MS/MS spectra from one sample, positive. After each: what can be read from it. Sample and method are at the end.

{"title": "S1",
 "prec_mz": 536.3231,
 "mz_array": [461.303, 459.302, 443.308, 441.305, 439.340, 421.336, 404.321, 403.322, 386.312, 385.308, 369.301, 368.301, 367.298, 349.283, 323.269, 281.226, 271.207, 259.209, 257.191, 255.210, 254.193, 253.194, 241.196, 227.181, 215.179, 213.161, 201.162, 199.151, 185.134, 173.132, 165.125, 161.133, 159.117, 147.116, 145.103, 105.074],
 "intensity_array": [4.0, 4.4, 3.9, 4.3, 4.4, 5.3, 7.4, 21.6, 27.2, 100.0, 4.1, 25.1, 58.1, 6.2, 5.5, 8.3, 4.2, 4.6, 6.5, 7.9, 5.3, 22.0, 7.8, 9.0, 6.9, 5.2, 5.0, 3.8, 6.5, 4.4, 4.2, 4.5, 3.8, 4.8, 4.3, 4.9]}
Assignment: The ion is C26H50NO8S+. RT = 4.5 min

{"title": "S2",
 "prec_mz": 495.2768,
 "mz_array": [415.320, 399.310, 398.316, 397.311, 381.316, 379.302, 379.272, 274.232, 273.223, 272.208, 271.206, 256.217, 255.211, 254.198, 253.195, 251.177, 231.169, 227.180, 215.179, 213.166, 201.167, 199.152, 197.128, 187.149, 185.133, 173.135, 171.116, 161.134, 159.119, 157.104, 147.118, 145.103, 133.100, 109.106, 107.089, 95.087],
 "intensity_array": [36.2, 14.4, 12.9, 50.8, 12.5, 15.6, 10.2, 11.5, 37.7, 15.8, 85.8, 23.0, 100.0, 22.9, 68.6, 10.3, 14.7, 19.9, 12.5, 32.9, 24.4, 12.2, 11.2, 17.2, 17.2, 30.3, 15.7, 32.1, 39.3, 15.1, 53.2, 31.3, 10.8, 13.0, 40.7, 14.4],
 "annotation": ["C27H43O3+", "", "", "C27H41O2+", "", "C24H43OS+", "", "", "", "", "C19H27O+", "", "C19H27+", "", "C19H25+", "C19H23+", "", "C17H23+", "C16H23+", "C13H25S+", "C12H25S+", "C12H23S+", "", "C14H19+", "C14H17+", "C10H21S+", "C13H15+", "C12H17+", "C9H19S+", "C9H17S+", "C8H19S+", "C8H17S+", "C10H13+", "", "", ""]}
Assignment: Tentative composition C27H43O6S+. This ion alone may not settle the call. Confidence 0.63. RT = 4.7 min

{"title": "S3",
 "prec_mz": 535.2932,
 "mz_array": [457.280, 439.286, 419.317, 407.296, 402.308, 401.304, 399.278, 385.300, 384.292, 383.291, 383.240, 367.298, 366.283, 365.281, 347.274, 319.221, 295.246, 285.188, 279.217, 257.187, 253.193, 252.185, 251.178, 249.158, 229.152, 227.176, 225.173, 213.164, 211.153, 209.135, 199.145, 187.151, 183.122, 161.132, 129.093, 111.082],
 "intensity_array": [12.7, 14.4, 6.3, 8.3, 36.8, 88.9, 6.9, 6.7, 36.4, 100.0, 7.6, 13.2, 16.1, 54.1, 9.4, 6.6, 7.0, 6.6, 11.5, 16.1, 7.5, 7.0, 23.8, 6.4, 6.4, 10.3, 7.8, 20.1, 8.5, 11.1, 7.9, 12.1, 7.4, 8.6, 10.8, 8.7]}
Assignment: Ion C26H47O9S+, likely [M+H]+ of C26H46O9S; structure open. RT = 4.2 min

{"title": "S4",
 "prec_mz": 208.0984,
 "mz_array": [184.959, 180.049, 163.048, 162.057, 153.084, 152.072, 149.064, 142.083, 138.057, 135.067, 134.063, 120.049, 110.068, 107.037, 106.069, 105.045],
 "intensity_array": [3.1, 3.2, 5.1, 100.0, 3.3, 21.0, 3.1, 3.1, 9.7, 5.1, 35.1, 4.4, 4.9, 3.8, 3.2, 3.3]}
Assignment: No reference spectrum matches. Formula candidates: C8H18NO3S+ (52% of fragment height). Neutral losses: C2H6O to 162.057. RT = 3.9 min

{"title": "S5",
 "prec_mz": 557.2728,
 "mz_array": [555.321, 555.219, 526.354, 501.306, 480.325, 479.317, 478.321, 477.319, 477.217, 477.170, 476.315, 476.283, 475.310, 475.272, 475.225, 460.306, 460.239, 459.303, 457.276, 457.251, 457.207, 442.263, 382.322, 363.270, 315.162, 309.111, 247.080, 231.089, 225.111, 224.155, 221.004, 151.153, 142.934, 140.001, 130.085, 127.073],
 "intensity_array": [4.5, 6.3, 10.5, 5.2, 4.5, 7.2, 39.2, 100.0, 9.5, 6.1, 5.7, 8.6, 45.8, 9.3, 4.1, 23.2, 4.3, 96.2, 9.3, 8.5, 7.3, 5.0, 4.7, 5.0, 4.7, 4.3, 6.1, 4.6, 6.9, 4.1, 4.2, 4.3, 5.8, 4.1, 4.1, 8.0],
 "annotation": ["", "", "", "", "", "", "", "C26H46NaO6+", "C22H37O9S+", "", "", "", "", "", "", "", "", "C26H44NaO5+", "", "", "", "", "", "", "", "C14H22NaO4S+", "", "", "", "", "", "", "", "", "", "C5H12NaO2+"]}
Assignment: Ion C26H46NaO9S+, likely [M+Na]+ of C26H46O9S; structure open. Class: Steroids and steroid derivatives. Confidence 0.80. RT = 4.2 min

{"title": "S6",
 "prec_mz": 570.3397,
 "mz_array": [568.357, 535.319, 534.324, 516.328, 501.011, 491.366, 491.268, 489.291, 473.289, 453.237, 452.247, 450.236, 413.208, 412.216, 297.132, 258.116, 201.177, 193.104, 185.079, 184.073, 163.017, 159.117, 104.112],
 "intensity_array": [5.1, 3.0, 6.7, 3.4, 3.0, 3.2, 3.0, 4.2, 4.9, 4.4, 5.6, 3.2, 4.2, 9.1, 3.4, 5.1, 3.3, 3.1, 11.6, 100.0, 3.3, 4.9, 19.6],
 "annotation": ["", "", "", "", "", "", "", "", "C21H46O9P+", "C24H38O6P+", "", "", "", "", "", "", "", "", "", "C5H15NO4P+", "", "C12H15+", ""]}
Assignment: A weak lead: LPC 18:1;O3, C26H52NO10P, [M+H]+. A better scan would help confirm this. Confidence 0.89. RT = 3.8 min

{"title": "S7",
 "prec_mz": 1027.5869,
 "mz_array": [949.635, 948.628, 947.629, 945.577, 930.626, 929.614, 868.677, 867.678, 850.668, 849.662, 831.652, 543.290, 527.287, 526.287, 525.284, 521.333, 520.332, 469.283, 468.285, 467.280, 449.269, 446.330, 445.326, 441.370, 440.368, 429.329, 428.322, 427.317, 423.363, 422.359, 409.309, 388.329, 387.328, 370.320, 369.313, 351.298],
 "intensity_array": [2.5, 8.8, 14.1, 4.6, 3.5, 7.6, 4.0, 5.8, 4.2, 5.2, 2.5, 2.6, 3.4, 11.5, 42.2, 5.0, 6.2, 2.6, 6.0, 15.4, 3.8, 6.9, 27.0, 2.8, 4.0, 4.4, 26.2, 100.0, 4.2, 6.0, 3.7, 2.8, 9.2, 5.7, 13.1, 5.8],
 "annotation": ["", "", "C52H92NaO11S+", "", "", "C52H90NaO10S+", "", "", "", "", "", "", "", "", "", "", "", "", "", "", "", "", "", "", "", "", "", "", "", "", "", "", "", "", "", ""]}
Assignment: Tentative composition C52H92NaO14S2+. Confidence 0.68. RT = 5.0 min

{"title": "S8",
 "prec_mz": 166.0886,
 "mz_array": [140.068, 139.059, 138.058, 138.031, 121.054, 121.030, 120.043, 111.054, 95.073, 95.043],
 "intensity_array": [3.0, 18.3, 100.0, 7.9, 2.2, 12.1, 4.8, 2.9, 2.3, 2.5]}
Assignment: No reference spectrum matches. Formula candidates: C6H16NO2S+ (54% of fragment height). Neutral losses: C2H4 to 138.058, C2H7N to 121.030. RT = 2.9 min

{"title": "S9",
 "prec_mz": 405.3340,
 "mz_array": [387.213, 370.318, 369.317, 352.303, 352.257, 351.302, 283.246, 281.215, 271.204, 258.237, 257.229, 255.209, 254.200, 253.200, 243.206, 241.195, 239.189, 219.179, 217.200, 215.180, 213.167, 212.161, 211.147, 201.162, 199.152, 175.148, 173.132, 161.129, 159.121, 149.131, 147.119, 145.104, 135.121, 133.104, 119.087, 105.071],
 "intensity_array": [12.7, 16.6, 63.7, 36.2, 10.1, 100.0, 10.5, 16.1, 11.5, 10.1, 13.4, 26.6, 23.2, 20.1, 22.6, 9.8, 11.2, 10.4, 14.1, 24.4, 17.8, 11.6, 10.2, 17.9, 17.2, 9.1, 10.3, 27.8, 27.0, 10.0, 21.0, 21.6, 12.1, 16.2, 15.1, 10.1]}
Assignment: Tentative composition C26H45O3+. Some main peaks are unassigned, so the spectrum may be mixed. RT = 5.0 min

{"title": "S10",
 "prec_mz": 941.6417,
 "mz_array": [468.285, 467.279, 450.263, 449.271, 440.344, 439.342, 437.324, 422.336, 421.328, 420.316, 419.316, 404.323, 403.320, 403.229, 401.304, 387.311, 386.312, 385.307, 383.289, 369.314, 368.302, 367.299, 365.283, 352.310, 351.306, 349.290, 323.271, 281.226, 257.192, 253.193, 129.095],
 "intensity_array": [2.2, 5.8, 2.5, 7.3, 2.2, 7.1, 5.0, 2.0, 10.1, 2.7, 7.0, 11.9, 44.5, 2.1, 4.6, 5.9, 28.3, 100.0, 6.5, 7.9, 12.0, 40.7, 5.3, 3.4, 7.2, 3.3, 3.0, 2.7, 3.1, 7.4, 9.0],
 "annotation": ["", "C29H39O5+", "", "", "", "C26H47O5+", "", "", "", "", "C26H43O4+", "", "C26H43O3+", "", "", "", "", "", "C21H39N2O4+", "", "", "C26H39O+", "C26H37O+", "", "C26H39+", "", "", "", "", "C19H25+", ""]}
Assignment: Tentative composition C54H89N2O11+. This ion alone may not settle the call. Confidence 0.82. RT = 4.8 min

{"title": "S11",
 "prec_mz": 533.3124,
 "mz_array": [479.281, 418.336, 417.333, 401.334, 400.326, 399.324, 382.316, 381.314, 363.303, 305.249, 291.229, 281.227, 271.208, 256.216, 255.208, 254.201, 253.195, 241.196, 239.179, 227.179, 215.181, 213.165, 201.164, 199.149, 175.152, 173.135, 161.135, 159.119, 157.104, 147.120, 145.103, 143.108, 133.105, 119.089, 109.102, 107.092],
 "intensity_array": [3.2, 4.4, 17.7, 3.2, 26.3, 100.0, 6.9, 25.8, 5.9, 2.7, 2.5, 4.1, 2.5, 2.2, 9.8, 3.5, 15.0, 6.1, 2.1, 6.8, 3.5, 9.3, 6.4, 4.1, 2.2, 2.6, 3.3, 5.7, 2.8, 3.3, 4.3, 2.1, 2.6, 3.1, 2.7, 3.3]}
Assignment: The ion is C27H49O8S+. Some main peaks are unassigned, so the spectrum may be mixed. RT = 4.8 min

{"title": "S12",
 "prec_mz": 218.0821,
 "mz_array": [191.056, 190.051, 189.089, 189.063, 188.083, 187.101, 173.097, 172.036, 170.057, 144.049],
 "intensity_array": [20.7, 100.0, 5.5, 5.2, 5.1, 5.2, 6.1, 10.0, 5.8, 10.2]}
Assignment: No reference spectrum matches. Formula candidates: C12H12NO3+ (48% of fragment height). Top candidate: [M+H]+ of C12H11NO3. Neutral losses: C2H4 to 190.051. RT = 3.4 min

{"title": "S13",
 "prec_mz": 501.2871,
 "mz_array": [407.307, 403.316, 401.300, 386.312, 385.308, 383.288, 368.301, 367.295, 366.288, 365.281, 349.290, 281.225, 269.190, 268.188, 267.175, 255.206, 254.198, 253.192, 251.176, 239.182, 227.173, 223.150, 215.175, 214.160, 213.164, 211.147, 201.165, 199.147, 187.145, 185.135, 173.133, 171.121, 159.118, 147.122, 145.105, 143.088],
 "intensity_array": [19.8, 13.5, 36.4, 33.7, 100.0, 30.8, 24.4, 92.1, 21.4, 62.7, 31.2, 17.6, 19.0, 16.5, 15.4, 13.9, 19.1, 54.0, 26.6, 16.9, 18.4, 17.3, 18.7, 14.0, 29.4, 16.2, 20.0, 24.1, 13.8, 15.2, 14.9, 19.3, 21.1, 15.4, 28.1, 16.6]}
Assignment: The ion is C26H45O7S+. Some main peaks are unassigned, so the spectrum may be mixed. RT = 4.7 min

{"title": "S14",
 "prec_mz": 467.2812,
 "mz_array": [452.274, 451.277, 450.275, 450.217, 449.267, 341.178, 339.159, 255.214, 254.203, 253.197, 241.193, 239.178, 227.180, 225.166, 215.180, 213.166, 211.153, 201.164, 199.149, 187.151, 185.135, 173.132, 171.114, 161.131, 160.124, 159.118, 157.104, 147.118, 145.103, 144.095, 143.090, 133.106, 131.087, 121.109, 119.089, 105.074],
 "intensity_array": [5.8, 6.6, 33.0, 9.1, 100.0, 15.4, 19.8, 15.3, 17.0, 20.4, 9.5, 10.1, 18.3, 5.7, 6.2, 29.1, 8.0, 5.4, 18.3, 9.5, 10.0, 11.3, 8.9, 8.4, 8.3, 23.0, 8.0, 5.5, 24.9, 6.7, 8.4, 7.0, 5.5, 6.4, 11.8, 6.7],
 "annotation": ["", "", "", "", "C26H41O4S+", "C18H29O4S+", "C18H27O4S+", "C16H31S+", "", "", "C18H25+", "C18H23+", "C17H23+", "C14H25S+", "C16H23+", "C13H25S+", "C13H23S+", "C15H21+", "C15H19+", "C11H23S+", "C11H21S+", "C13H17+", "", "", "", "C12H15+", "C9H17S+", "", "C8H17S+", "", "", "C7H17S+", "C10H11+", "", "C6H15S+", "C5H13S+"]}
Assignment: Ion C26H43O5S+, likely [M+H-2H2O]+ of C26H46O7S; structure open. A better scan would help confirm this. Confidence 0.73. RT = 4.3 min

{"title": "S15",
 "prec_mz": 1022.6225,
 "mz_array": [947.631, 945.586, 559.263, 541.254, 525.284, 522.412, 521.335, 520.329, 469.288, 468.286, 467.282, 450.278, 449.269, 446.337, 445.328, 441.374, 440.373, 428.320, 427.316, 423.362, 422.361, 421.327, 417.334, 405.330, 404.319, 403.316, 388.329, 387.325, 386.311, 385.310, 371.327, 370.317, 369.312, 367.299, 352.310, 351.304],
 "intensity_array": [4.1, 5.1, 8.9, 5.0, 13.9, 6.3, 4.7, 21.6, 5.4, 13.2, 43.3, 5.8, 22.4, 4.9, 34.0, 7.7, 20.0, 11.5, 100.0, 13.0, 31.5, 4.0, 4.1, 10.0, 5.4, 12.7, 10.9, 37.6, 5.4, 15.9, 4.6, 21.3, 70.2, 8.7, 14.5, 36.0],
 "annotation": ["C51H95O11S2+", "", "", "", "", "", "", "", "", "", "", "", "", "", "C28H45O4+", "", "C26H50NO4+", "", "", "", "C26H48NO3+", "", "C27H45O3+", "", "", "", "", "", "", "", "C26H43O+", "", "C26H41O+", "", "", "C26H39+"]}
Assignment: Ion C52H96NO14S2+, likely [2M+NH4]+ of C26H46O7S; structure open. This ion alone may not settle the call. Confidence 0.82. RT = 5.0 min

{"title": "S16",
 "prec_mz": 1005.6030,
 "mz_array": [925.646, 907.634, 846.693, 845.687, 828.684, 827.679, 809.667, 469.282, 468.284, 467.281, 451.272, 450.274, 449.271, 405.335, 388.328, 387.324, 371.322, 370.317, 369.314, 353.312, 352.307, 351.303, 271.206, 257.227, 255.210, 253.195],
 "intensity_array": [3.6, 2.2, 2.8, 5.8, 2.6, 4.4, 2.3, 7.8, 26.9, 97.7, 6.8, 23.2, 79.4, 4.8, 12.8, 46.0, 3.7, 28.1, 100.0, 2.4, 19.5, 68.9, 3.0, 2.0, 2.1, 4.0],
 "annotation": ["", "", "", "", "", "", "", "", "", "", "", "", "", "C26H45O3+", "", "C26H43O2+", "", "", "C26H41O+", "", "", "C26H39+", "", "", "", "C19H25+"]}
Assignment: Ion C52H93O14S2+, likely [2M+H]+ of C26H46O7S; structure open. This ion alone may not settle the call. Confidence 0.74. RT = 4.9 min

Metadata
Source given for the study: animalia
Acquired on: maXis
Preparation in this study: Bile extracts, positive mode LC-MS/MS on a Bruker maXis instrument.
Method: positive mode LC-MS/MS, maXis
Material: bile
Study: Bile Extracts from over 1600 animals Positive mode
Keywords: Bile Acids, Animals, Bile Salts
